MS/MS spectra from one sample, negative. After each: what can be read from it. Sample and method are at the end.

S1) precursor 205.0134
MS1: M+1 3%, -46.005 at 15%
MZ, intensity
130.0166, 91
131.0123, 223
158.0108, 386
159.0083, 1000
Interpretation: Best ion formula, uncertain: C10H5O5-. Another ion of the same compound would help confirm this. Confidence 0.68. RT 17.3 min. Energy setting: 30.

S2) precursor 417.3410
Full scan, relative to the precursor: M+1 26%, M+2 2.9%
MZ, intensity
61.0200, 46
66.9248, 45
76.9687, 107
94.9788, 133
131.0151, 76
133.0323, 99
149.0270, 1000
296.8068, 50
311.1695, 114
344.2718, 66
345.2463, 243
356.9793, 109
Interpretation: Formula candidates: C24H49O3S- (score 0.32, explains 36%). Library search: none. RT 17.5 min. Energy setting: 30.

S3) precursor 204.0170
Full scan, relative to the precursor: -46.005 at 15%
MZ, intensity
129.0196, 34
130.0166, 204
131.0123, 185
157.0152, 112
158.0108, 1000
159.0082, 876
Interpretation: Losses from the precursor: CH2O2 to 158.0108, C2H2O3 to 130.0166. Formula: undetermined. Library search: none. RT 17.4 min. Energy setting: 30.

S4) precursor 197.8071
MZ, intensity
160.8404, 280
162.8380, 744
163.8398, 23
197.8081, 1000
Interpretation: Likely inorganic or metal-containing ion. A better scan would help confirm this. Confidence 0.78. RT 17.6 min. Energy setting: 30.

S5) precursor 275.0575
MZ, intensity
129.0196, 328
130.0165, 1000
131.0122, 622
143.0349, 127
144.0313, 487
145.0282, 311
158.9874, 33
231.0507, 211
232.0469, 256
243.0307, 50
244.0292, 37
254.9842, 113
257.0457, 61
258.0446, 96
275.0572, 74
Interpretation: Probably not a sample metabolite as such: nickel adduct ion, NiC12H15N3O-. Confidence 0.51. RT 17.4 min. Energy setting: 30.

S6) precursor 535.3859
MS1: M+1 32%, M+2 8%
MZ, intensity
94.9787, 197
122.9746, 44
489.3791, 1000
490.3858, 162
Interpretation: Formula candidates: C29H51N4O5- (score 0.16, explains 50%). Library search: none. RT 17.5 min. Energy setting: 30.

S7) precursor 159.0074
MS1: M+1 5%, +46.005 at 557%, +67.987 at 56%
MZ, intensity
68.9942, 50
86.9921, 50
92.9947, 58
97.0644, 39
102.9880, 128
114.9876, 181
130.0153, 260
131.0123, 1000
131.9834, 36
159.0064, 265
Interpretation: C9H3O3-; most likely C9H4O3 as [M-H]-. No structure assigned. Confidence 0.84. RT 17.6 min. Energy setting: 30.

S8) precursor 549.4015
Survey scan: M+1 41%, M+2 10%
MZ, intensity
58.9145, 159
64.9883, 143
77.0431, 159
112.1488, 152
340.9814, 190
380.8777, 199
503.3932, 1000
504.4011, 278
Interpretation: Losses from the precursor: CH2O2 to 503.3932. Formula candidates: C29H57O9- (score 0.39, explains 38%). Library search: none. RT 17.3 min. Energy setting: 30.

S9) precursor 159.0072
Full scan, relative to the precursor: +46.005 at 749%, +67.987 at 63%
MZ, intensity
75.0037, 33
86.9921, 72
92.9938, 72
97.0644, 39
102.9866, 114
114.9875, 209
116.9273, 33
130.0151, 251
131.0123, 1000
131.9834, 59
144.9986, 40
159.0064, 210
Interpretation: C9H3O3-; most likely C9H4O3 as [M-H]-. No structure assigned. Confidence 0.83. RT 17.4 min. Energy setting: 30.

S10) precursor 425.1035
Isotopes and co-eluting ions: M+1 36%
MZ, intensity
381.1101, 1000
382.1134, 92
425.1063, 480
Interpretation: Losses from the precursor: CO2 to 381.1101. Formula candidates: C26H17O6- (score 0.65, explains 57%); C23H18FO7- (score 0.11, explains 57%). Top candidate: [M-H]- of C26H18O6. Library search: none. RT 17.4 min. Energy setting: 30.

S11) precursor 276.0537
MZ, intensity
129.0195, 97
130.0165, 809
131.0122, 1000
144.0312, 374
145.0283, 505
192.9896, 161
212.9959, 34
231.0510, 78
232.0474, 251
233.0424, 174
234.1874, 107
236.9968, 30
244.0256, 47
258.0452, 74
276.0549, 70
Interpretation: Formula candidates: C13H11ClN3O2- (score 0.24, explains 50%). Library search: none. RT 17.5 min. Energy setting: 30.

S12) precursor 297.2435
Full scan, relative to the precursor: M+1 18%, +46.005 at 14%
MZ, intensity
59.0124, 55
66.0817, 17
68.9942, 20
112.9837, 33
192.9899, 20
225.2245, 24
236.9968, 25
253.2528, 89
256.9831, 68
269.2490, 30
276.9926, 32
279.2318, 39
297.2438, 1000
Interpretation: Losses from the precursor: H2O to 279.2318, CO2 to 253.2528. Formula: undetermined. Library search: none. RT 17.5 min. Energy setting: 30.

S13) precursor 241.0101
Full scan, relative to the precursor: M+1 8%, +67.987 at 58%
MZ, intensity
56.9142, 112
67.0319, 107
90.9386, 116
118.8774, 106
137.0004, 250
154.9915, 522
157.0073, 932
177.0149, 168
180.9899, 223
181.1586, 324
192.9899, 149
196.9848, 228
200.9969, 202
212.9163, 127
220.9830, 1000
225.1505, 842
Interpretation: Best ion formula, uncertain: C6H4F7O2-. RT 17.3 min. Energy setting: 30.

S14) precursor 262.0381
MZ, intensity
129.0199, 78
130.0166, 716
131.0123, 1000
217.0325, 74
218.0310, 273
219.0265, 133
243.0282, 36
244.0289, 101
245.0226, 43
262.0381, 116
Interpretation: Likely metal adduct ion. Confidence 0.60. RT 17.3 min. Energy setting: 30.

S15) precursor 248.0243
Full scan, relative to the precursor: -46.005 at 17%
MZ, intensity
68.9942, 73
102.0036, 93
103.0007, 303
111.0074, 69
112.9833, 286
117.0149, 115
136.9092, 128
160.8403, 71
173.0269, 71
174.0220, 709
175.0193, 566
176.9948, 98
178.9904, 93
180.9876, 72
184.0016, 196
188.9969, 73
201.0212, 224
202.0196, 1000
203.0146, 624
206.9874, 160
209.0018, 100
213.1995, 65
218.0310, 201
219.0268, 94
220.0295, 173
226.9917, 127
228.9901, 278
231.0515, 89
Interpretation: Losses from the precursor: C2H2O3 to 174.0220. Formula: undetermined. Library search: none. RT 17.5 min. Energy setting: 30.

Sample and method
Sample origin: Homo sapiens
Acquired on: Agilent 6545 QTOF
Study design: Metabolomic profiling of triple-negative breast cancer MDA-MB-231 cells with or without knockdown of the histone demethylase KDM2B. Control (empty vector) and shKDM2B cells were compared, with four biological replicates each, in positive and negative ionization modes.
Genotype: KDM2B knockdown (shKDM2B)
Strain: MDA-MB-231
Material: breast cancer cells
Extract: 80% methanol
Run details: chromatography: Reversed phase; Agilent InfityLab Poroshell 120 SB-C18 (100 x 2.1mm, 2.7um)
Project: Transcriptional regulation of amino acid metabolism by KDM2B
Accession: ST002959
